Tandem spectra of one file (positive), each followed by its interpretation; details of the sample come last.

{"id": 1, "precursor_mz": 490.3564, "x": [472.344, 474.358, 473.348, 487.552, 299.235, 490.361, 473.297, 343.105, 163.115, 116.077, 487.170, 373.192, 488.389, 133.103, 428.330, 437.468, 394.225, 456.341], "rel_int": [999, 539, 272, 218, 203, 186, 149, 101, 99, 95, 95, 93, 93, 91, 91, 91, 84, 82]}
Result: Mass differences fit H2O to 472.344. Ion formula probably C29H48NO5+. This scan alone may not settle the call. Retention time: 223 s.

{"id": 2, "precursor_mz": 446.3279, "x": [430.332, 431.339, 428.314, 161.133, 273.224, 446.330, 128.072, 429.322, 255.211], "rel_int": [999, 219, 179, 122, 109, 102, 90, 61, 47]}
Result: Fragment formulas: 428.314 C27H42NO3+, 255.211 C19H27+, 161.133 C12H17+. The ion is C27H44NO4+. Retention time: 224 s.

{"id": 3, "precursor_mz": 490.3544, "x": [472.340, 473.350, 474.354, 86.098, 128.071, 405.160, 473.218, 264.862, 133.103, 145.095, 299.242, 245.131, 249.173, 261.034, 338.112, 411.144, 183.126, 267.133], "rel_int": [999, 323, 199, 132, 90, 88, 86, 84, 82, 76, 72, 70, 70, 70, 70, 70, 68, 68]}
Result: Fragments: 472.340 C29H46NO4+, 133.103 C10H13+, 128.071 C6H10NO2+. Ion formula probably C29H48NO5+. Confidence 0.60. Retention time: 225 s.

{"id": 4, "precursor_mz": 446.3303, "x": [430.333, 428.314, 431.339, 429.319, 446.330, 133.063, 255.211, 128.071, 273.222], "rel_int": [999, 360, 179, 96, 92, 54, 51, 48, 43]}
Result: Peaks explained: 428.314 C27H42NO3+, 255.211 C19H27+. The ion is C27H44NO4+. Retention time: 225 s.

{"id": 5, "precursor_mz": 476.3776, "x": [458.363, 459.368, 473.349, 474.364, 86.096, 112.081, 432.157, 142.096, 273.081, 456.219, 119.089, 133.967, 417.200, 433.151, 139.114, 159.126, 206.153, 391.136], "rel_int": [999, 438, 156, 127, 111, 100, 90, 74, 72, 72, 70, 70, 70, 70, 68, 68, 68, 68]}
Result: Ion formula probably C29H50NO4+. This scan alone may not settle the call. Confidence 0.87. Retention time: 227 s.

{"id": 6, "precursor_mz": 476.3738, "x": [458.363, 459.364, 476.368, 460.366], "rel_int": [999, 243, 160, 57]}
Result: Mass differences fit H2O to 458.363. Ion formula probably C29H50NO4+. This scan alone may not settle the call. Confidence 0.89. Retention time: 229 s.

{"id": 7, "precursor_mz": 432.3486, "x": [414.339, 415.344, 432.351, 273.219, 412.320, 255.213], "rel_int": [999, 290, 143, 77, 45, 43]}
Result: Mass differences fit H2O to 414.339. Fragments: 414.339 C27H44NO2+, 273.219 C19H29O+. Tentatively CC1CNC2C(C)C3C(CC4C5CCC6CC(O)CCC6(C)C5CCC43C)OC2(O)C1 or a related isomer (C27H45NO3, [M+H]+). Class: Steroids and steroid derivatives. Confidence 0.51. Retention time: 234 s.
Ranked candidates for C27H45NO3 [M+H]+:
CC1CNC2C(C)C3C(CC4C5CCC6CC(O)CCC6(C)C5CCC43C)OC2(O)C1: 35%
CC1CNC2(CC1O)OC1CC3C4CCC5CC(O)CCC5(C)C4CCC3(C)C1C2C: 6%
Peimine, CC1CCC2N(C1)CC1C3CC4C(CC(O)C5CC(O)CCC54C)C3CCC1C2(C)O: 3%
something else: 56%

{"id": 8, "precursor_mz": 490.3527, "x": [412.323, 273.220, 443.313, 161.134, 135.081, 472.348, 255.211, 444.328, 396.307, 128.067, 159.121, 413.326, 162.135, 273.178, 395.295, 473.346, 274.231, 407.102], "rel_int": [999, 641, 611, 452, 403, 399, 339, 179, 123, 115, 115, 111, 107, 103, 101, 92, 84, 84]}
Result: Fragment formulas: 443.313 C28H43O4+, 412.323 C27H42NO2+, 273.220 C19H29O+, 161.134 C12H17+. Ion C29H48NO5+, likely [M+H]+ of C29H47NO5; structure open. Class: Steroids and steroid derivatives. Confidence 0.90. Retention time: 234 s.

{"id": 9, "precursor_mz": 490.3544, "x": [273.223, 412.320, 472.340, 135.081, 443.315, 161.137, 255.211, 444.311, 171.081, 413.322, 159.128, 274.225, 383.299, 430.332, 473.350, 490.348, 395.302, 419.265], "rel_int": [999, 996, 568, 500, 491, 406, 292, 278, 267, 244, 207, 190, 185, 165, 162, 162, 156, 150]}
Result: Mass differences fit C2H6O to 444.311, C2H4O2 to 430.332. Peaks explained: 472.340 C29H46NO4+, 443.315 C28H43O4+, 412.320 C27H42NO2+, 273.223 C19H29O+, 255.211 C19H27+, 135.081 C9H11O+. Ion formula probably C29H48NO5+. Class: Steroids and steroid derivatives. Confidence 0.88. Retention time: 236 s.

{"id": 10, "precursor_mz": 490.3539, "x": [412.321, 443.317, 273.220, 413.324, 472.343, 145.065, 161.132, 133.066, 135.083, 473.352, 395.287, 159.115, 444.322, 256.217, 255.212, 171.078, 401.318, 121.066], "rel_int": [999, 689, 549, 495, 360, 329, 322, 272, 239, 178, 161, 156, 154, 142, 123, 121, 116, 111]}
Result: Mass differences fit H2O to 472.343. Peaks explained: 472.343 C29H46NO4+, 443.317 C28H43O4+, 412.321 C27H42NO2+, 273.220 C19H29O+, 161.132 C12H17+, 145.065 C10H9O+. Ion formula probably C29H48NO5+. Confidence 0.90. Retention time: 236 s.

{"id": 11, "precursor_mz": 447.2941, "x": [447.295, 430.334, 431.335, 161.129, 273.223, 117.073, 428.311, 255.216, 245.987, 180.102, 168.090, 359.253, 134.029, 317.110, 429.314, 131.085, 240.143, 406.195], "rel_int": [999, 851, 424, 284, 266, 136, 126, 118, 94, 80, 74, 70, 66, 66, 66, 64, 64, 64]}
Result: Ion formula probably C21H44NaO8+. Another ion of the same compound would help confirm this. Retention time: 236 s.

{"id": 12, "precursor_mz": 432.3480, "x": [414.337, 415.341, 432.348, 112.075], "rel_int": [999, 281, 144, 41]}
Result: Mass differences fit H2O to 414.337. Assigned ions: 414.337 C27H44NO2+, 112.075 C6H10NO+. Tentatively CC1CNC2C(C)C3C(CC4C5CCC6CC(O)CCC6(C)C5CCC43C)OC2(O)C1 or a related isomer (C27H45NO3, [M+H]+). Class: Steroids and steroid derivatives. Confidence 0.51. Retention time: 237 s.
Ranked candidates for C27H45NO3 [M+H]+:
CC1CNC2C(C)C3C(CC4C5CCC6CC(O)CCC6(C)C5CCC43C)OC2(O)C1: 35%
CC1CNC2(CC1O)OC1CC3C4CCC5CC(O)CCC5(C)C4CCC3(C)C1C2C: 6%
Peimine, CC1CCC2N(C1)CC1C3CC4C(CC(O)C5CC(O)CCC54C)C3CCC1C2(C)O: 3%
something else: 56%

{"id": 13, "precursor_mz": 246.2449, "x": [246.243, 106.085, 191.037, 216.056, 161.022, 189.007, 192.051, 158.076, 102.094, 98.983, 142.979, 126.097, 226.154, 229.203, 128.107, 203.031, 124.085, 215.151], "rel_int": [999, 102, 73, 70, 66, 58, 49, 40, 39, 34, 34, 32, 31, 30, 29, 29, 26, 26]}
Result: Ion formula probably C14H32NO2+. This scan alone may not settle the call. Retention time: 237 s.

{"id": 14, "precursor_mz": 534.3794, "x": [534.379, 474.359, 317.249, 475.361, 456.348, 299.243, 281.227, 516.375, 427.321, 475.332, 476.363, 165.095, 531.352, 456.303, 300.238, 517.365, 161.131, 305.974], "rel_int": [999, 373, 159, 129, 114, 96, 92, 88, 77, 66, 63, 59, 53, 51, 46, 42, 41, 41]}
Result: Mass differences fit C2H4O2 to 474.359. Fragment formulas: 474.359 C29H48NO4+, 456.348 C29H46NO3+, 427.321 C28H43O3+, 317.249 C21H33O2+, 281.227 C21H29+, 161.131 C12H17+. Ion formula probably C31H52NO6+. Confidence 0.73. Retention time: 244 s.

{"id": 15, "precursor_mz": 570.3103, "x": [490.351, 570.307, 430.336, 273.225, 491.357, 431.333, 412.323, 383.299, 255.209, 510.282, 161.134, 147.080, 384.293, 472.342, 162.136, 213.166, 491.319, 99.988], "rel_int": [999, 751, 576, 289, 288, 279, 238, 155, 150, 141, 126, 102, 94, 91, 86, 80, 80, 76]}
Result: Mass differences fit SO3 to 490.351. Main product ions: 490.351 C29H48NO5+, 273.225 C16H33OS+. Ion C29H48NO8S+, likely [M+H]+ of C29H47NO8S; structure open. Class: Steroids and steroid derivatives. Confidence 0.89. Retention time: 244 s.

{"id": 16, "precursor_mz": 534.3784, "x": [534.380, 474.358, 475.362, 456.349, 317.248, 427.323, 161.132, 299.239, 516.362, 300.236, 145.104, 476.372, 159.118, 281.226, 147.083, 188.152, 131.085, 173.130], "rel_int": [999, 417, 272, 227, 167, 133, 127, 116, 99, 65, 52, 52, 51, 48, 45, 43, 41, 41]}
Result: Mass differences fit C2H4O2 to 474.358. Fragments: 474.358 C29H48NO4+, 456.349 C29H46NO3+, 317.248 C21H33O2+. Ion formula probably C31H52NO6+. Confidence 0.73. Retention time: 245 s.

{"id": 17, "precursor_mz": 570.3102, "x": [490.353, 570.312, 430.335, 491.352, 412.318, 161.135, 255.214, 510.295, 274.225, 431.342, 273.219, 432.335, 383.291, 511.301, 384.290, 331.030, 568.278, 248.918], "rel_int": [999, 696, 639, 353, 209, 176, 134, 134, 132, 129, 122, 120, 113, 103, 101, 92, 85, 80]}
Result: Mass differences fit SO3 to 490.353. Ion C29H48NO8S+, likely [M+H]+ of C29H47NO8S; structure open. Class: Steroids and steroid derivatives. Confidence 0.87. Retention time: 246 s.

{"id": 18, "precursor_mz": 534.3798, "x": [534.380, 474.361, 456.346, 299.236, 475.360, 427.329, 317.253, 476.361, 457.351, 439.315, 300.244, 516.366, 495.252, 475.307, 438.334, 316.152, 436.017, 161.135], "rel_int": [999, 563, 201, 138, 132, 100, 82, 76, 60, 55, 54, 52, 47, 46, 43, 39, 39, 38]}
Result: Mass differences fit C2H4O2 to 474.361. Ion formula probably C31H52NO6+. Confidence 0.73. Retention time: 246 s.

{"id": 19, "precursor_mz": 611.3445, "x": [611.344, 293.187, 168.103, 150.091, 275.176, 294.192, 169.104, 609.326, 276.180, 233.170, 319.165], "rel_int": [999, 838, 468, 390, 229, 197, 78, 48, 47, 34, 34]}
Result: Assigned ions: 293.187 C16H25N2O3+, 168.103 C9H14NO2+. Ion C33H47N4O7+, likely [M+H]+ of C33H46N4O7; structure open. Class: Tetrapyrroles and derivatives. Confidence 0.81. Retention time: 248 s.

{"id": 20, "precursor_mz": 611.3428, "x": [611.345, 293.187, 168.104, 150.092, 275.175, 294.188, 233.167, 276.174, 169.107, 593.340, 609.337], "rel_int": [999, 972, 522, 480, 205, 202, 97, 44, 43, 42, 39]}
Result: Main product ions: 293.187 C16H25N2O3+, 276.174 C20H22N+, 275.175 C16H23N2O2+, 150.092 C9H12NO+. Ion C33H47N4O7+, likely [M+H]+ of C33H46N4O7; structure open. Class: Tetrapyrroles and derivatives. Confidence 0.80. Retention time: 249 s.

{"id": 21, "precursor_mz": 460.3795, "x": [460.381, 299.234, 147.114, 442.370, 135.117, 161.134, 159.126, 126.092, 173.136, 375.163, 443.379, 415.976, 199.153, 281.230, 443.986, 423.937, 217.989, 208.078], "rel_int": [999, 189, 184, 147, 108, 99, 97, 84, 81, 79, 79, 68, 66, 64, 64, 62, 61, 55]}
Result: Mass differences fit H2O to 442.370. Assigned ions: 442.370 C29H48NO2+, 135.117 C10H15+, 126.092 C7H12NO+. Ion formula probably C29H50NO3+. Retention time: 251 s.

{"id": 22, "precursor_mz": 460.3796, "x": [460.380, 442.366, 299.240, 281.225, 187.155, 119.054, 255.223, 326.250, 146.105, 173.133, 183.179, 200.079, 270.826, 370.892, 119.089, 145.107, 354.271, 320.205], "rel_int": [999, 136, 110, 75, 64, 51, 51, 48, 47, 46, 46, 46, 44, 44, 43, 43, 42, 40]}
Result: Fragments: 442.366 C29H48NO2+, 173.133 C13H17+. Ion formula probably C29H50NO3+. Retention time: 252 s.

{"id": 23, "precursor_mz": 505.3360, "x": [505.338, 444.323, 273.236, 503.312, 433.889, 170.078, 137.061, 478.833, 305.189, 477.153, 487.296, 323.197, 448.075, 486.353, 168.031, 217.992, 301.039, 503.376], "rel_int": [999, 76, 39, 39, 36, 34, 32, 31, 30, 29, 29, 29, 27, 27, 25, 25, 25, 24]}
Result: The ion is C24H50NaO9+. Another ion of the same compound would help confirm this. Retention time: 255 s.

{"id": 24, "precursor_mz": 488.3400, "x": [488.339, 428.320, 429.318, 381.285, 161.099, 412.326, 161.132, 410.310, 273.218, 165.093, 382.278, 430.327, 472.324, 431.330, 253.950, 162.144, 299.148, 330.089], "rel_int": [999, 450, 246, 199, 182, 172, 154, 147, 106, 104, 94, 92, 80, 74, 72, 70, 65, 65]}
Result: Mass differences fit C2H4O2 to 428.320. Ion formula probably C29H46NO5+. This scan alone may not settle the call. Retention time: 255 s.

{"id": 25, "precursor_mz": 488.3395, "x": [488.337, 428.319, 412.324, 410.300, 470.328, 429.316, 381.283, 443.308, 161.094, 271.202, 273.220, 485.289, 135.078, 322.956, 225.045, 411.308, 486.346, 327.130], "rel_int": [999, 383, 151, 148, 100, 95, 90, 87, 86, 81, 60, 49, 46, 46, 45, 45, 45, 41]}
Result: Mass differences fit H2O to 470.328, C2H4O2 to 428.319. Ion formula probably C29H46NO5+. Retention time: 256 s.

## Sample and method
Sample origin: Homo sapiens
MS platform: impact
Sample metadata: extract: ethanol-water (9:1); material: feces; method: C18 reverse phase, ESI positive, Maxis Impact HD; clinical group: healthy; time: day 18
Title: Malawi Legume Study
MassIVE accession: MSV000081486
